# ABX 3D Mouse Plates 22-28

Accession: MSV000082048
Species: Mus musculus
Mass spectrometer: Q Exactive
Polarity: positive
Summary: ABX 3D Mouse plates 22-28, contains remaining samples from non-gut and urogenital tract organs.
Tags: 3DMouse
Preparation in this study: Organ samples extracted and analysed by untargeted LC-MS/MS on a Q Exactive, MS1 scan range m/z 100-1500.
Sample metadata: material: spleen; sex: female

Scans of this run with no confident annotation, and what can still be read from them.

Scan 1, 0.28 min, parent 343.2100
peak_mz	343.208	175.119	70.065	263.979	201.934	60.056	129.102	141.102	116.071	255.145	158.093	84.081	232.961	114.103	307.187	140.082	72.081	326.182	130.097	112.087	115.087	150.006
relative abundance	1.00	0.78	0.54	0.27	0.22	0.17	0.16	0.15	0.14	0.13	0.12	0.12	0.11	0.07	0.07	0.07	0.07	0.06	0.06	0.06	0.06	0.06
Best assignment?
Tentatively alanylprolylarginine, CC(N)C(=O)N1CCCC1C(=O)NC(CCCN=C(N)N)C(=O)O or a related isomer (C14H26N6O4, [M+H]+). Estimated probability 0.52.
Chance of each structure for C14H26N6O4 [M+H]+: alanylprolylarginine, CC(N)C(=O)N1CCCC1C(=O)NC(CCCN=C(N)N)C(=O)O 52%; none of these 48%
Assigned peaks: 343.208: C14H27N6O4+ (precursor); 326.182: C14H24N5O4+ (NH3 lost); 307.187: C14H23N6O2+ (2 H2O lost); 255.145: C11H19N4O3+ (C3H8N2O lost); 175.119: C6H15N4O2+; 158.093: C6H12N3O2+; 141.102: C7H13N2O+; 140.082: C6H10N3O+; 130.097: C5H12N3O+; 129.102: C6H13N2O+; 116.071: C5H10NO2+; 115.087: C5H11N2O+; 114.103: C5H12N3+; 112.087: C5H10N3+; 84.081: C5H10N+; 72.081: C4H10N+; 70.065: C4H8N+

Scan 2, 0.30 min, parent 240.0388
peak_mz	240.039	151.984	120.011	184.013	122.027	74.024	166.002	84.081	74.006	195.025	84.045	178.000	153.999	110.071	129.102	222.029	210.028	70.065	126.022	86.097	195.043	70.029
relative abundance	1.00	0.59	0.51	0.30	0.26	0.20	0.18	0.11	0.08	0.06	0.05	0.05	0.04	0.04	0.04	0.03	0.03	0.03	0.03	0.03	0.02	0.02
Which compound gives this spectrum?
By mass alone: 84.045 C4H6NO+, 74.024 C2H4NO2+. No formula scored well. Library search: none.

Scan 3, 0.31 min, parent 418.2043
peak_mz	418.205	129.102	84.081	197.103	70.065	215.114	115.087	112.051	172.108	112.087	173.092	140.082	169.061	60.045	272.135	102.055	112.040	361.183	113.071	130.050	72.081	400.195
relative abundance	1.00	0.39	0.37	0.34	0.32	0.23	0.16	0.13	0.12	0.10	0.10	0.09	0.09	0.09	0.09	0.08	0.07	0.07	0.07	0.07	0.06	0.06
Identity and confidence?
Precursor loses H2O to 400.195. By mass alone: 173.092 C7H13N2O3+, 172.108 C7H14N3O2+, 169.061 C7H9N2O3+, 140.082 C6H10N3O+, 130.050 C5H8NO3+, 129.102 C6H13N2O+, 115.087 C5H11N2O+, 113.071 C5H9N2O+, 112.087 C5H10N3+, 112.051 C4H6N3O+, 112.040 C5H6NO2+, 102.055 C4H8NO2+, 84.081 C5H10N+, 72.081 C4H10N+, 70.065 C4H8N+, 60.045 C2H6NO+. Tentative formulas, best first: C15H28N7O7+, score 0.27. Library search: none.

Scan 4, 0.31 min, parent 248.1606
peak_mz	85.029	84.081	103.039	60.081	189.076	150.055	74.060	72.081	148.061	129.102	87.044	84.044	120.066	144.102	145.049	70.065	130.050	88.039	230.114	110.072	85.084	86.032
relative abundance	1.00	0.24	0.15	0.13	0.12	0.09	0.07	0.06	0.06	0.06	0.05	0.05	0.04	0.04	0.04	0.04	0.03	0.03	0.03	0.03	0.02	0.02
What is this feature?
Tentative composition C10H22N3O4+. This spectrum alone may not be enough to confirm it. Estimated probability 0.75.
Chance of each structure for C10H21N3O4 [M+H]+: Thr-Lys, CC(O)C(N)C(=O)NC(CCCCN)C(=O)O 51%; none of these 49%
Assigned peaks: 148.061: C5H10NO4+; 144.102: C7H14NO2+; 129.102: C6H13N2O+; 120.066: C4H10NO3+; 103.039: C4H7O3+; 87.044: C4H7O2+; 85.029: C4H5O2+; 84.081: C5H10N+; 84.044: C4H6NO+; 74.060: C3H8NO+; 72.081: C4H10N+; 60.081: C3H10N+

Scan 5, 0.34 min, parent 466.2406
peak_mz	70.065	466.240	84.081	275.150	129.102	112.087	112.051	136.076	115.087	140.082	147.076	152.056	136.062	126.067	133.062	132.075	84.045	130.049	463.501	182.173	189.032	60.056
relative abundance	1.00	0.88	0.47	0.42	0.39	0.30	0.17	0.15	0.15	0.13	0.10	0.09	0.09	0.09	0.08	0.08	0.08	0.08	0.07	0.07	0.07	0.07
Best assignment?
By mass alone: 147.076 C5H11N2O3+, 140.082 C6H10N3O+, 136.076 C8H10NO+, 136.062 C5H6N5+, 130.049 C5H8NO3+, 129.102 C6H13N2O+, 115.087 C5H11N2O+, 112.087 C5H10N3+, 112.051 C4H6N3O+, 84.081 C5H10N+, 84.045 C4H6NO+, 70.065 C4H8N+. No formula scored well. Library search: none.

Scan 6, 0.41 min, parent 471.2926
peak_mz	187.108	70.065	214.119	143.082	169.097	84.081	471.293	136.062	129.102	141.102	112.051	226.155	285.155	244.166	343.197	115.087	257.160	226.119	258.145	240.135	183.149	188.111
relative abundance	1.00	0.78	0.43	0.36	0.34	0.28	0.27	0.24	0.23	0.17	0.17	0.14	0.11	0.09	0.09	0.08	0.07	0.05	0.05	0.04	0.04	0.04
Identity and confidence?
Ion C21H39N6O6+, likely [M+H]+ of C21H38N6O6; structure open. Estimated probability 0.72.
Assigned peaks: 471.293: C21H39N6O6+ (precursor); 343.197: C15H27N4O5+; 285.155: C12H21N4O4+; 258.145: C11H20N3O4+; 257.160: C11H21N4O3+; 244.166: C11H22N3O3+; 240.135: C11H18N3O3+; 226.155: C11H20N3O2+; 226.119: C10H16N3O3+; 214.119: C9H16N3O3+; 187.108: C8H15N2O3+; 169.097: C8H13N2O2+; 143.082: C6H11N2O2+; 141.102: C7H13N2O+; 136.062: C5H6N5+; 129.102: C6H13N2O+; 115.087: C5H11N2O+; 112.051: C4H6N3O+; 84.081: C5H10N+; 70.065: C4H8N+

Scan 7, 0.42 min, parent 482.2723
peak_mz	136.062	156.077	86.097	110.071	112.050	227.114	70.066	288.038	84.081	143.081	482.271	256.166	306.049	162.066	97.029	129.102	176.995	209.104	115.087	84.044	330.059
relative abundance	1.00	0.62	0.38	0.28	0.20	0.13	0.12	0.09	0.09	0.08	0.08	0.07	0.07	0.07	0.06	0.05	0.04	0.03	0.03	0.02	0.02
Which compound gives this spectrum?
By mass alone: 156.077 C6H10N3O2+, 143.081 C6H11N2O2+, 136.062 C5H6N5+, 129.102 C6H13N2O+, 112.050 C4H6N3O+, 110.071 C5H8N3+, 97.029 C5H5O2+, 86.097 C5H12N+, 84.081 C5H10N+, 70.066 C4H8N+. No formula scored well. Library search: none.

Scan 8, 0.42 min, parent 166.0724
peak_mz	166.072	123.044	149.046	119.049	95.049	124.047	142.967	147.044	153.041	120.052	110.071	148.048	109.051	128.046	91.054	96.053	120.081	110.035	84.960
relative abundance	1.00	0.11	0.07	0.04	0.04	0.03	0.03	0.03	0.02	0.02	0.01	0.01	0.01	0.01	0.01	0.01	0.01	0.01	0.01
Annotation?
Tentative composition C6H8N5O+.
